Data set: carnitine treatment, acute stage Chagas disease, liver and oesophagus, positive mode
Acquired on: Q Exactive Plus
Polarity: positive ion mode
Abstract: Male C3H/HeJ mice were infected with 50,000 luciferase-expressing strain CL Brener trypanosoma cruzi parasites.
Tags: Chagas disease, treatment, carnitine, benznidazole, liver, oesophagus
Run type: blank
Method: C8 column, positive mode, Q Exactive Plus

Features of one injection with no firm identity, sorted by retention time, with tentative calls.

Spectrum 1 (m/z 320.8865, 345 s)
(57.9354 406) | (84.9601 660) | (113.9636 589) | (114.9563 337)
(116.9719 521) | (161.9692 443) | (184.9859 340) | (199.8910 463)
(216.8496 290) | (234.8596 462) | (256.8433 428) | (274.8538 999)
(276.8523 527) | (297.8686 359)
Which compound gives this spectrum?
Likely inorganic or metal-containing ion.

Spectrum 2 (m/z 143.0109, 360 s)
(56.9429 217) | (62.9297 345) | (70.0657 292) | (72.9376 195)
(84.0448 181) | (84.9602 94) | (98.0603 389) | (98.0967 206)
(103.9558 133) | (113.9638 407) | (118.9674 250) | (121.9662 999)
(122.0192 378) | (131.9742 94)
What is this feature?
Unassigned.

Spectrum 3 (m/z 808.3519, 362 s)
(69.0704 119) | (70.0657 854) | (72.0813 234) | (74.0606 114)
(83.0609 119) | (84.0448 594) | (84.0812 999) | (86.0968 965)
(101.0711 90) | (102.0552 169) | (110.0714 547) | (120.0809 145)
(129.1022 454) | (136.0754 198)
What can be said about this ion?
Low-mass fragments fit 120.0809 C8H10N+, 102.0552 C4H8NO2+, 101.0711 C4H9N2O+, 86.0968 C5H12N+, 84.0812 C5H10N+, 84.0448 C4H6NO+, 83.0609 C4H7N2+, 74.0606 C3H8NO+, 72.0813 C4H10N+, 70.0657 C4H8N+, 69.0704 C5H9+.

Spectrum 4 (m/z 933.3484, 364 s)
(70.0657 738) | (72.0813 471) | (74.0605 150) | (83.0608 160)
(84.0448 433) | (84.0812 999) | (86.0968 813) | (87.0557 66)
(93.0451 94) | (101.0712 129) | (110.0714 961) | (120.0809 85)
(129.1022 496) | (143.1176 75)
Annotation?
Low-mass fragments fit 120.0809 C8H10N+, 101.0712 C4H9N2O+, 93.0451 C5H5N2+, 87.0557 C3H7N2O+, 86.0968 C5H12N+, 84.0812 C5H10N+, 84.0448 C4H6NO+, 83.0608 C4H7N2+, 74.0605 C3H8NO+, 72.0813 C4H10N+, 70.0657 C4H8N+.

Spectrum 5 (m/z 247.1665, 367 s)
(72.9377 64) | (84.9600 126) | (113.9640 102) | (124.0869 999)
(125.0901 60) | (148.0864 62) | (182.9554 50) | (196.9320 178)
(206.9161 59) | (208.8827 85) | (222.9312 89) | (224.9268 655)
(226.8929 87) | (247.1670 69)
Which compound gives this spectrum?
Tentative composition C12H19N6+. Some main peaks are unassigned, so the spectrum may be mixed.

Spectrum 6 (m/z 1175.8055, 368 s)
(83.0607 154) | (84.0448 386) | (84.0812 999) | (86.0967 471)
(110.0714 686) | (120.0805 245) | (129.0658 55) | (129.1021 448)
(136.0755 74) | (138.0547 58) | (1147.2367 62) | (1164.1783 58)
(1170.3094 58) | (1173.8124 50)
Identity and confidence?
Low-mass fragments fit 129.0658 C5H9N2O2+, 120.0805 C8H10N+, 86.0967 C5H12N+, 84.0812 C5H10N+, 84.0448 C4H6NO+, 83.0607 C4H7N2+.

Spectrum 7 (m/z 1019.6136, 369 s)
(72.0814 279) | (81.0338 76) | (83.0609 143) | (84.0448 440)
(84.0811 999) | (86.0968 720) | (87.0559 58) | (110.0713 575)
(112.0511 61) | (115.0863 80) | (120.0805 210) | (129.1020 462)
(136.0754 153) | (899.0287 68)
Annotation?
Low-mass fragments fit 120.0805 C8H10N+, 115.0863 C5H11N2O+, 110.0713 C5H8N3+, 87.0559 C3H7N2O+, 86.0968 C5H12N+, 84.0811 C5H10N+, 84.0448 C4H6NO+, 83.0609 C4H7N2+, 81.0338 C5H5O+, 72.0814 C4H10N+.

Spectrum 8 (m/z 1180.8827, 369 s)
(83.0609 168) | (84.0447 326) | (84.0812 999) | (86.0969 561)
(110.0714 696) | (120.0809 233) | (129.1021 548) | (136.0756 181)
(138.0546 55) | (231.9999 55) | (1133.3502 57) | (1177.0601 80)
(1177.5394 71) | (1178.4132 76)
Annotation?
Low-mass fragments fit 120.0809 C8H10N+, 86.0969 C5H12N+, 84.0812 C5H10N+, 84.0447 C4H6NO+, 83.0609 C4H7N2+.
